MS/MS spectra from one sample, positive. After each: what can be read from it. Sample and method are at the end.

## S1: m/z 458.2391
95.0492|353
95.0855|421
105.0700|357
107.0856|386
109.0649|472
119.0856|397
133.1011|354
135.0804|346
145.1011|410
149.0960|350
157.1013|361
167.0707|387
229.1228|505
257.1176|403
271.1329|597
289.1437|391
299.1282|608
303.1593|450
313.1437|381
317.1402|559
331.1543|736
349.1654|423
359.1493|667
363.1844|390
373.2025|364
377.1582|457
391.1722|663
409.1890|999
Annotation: The ion is C22H36NO9+. Confidence 0.98. RT = 9.1 min.
Annotated peaks: 95.0492 C6H7O+; 95.0855 C7H11+; 105.0700 C8H9+; 107.0856 C8H11+; 109.0649 C7H9O+; 119.0856 C9H11+; 133.1011 C10H13+; 135.0804 C9H11O+; 145.1011 C11H13+; 149.0960 C10H13O+; 157.1013 C12H13+; 167.0707 C9H11O3+; 229.1228 C15H17O2+; 313.1437 C19H21O4+; 331.1543 C19H23O5+; 349.1654 C19H25O6+; 359.1493 C20H23O6+ (C2H13NO3 lost)

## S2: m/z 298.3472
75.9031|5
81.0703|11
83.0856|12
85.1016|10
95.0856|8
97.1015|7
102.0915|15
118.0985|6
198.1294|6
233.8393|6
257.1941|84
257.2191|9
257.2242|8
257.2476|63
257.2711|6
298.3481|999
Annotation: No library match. No confident formula. By mass alone: 97.1015 C7H13+, 95.0856 C7H11+, 85.1016 C6H13+, 83.0856 C6H11+, 81.0703 C6H9+. RT = 11.9 min

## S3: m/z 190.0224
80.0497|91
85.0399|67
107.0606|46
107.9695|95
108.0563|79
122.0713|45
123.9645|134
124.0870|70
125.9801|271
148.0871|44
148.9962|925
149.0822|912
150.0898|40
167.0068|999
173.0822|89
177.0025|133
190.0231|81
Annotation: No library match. No confident formula. RT = 13.1 min

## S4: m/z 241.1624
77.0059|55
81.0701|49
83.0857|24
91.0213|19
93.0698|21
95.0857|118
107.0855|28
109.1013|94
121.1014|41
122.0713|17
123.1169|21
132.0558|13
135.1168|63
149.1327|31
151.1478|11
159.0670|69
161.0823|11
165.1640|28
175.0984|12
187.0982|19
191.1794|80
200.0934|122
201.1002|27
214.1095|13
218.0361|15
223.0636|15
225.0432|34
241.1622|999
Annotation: Likely formula C14H24OS ([M+H]+, ion C14H25OS+). This scan alone may not settle the call. Confidence 0.82. RT = 11.6 min.
Annotated peaks: 77.0059 C2H5OS+; 81.0701 C6H9+; 83.0857 C6H11+; 91.0213 C3H7OS+; 93.0698 C7H9+; 95.0857 C7H11+; 107.0855 C8H11+; 109.1013 C8H13+; 121.1014 C9H13+; 123.1169 C9H15+; 135.1168 C10H15+; 149.1327 C11H17+ (C3H8OS lost); 151.1478 C11H19+ (C3H6OS lost); 165.1640 C12H21+ (C2H4OS lost); 191.1794 C14H23+ (H2OS lost); 241.1622 precursor

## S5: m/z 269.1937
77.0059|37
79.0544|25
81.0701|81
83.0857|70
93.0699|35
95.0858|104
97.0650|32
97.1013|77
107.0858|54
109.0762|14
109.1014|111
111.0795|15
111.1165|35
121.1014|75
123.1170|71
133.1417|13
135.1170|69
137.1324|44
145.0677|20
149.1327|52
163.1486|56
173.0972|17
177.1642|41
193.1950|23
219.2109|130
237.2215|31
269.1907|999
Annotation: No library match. Tentative formulas, best first: C16H29OS+ (score 0.56, explains 100%). Assuming C16H29OS+: peaks explained: 237.2215 C16H29O+, 219.2109 C16H27+, 193.1950 C14H25+, 177.1642 C13H21+, 163.1486 C12H19+, 149.1327 C11H17+, 145.0677 C7H13OS+, 137.1324 C10H17+, 135.1170 C10H15+, 123.1170 C9H15+, 121.1014 C9H13+, 111.1165 C8H15+, 109.1014 C8H13+, 107.0858 C8H11+, 97.1013 C7H13+, 97.0650 C6H9O+, 95.0858 C7H11+, 93.0699 C7H9+, 83.0857 C6H11+, 81.0701 C6H9+, 79.0544 C6H7+, 77.0059 C2H5OS+. RT = 11.9 min

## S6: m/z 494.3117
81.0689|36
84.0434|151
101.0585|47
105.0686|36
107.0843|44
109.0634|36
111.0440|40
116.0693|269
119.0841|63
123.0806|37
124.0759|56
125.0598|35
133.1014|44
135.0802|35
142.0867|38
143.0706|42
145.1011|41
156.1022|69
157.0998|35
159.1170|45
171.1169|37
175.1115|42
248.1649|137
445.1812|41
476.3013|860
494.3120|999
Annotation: Likely formula C27H43NO7 ([M+H]+, ion C27H44NO7+). Confidence 0.81. RT = 9.0 min.
Annotated peaks: 111.0440 C6H7O2+; 123.0806 C8H11O+; 124.0759 C7H10NO+; 125.0598 C7H9O2+; 133.1014 C10H13+; 135.0802 C9H11O+; 142.0867 C7H12NO2+; 143.0706 C7H11O3+; 145.1011 C11H13+; 156.1022 C8H14NO2+; 159.1170 C12H15+; 171.1169 C13H15+; 175.1115 C12H15O+; 248.1649 C15H22NO2+; 476.3013 C27H42NO6+ (H2O lost); 494.3120 precursor

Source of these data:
Source given for the study: environmental samples
MS platform: Q Exactive
Study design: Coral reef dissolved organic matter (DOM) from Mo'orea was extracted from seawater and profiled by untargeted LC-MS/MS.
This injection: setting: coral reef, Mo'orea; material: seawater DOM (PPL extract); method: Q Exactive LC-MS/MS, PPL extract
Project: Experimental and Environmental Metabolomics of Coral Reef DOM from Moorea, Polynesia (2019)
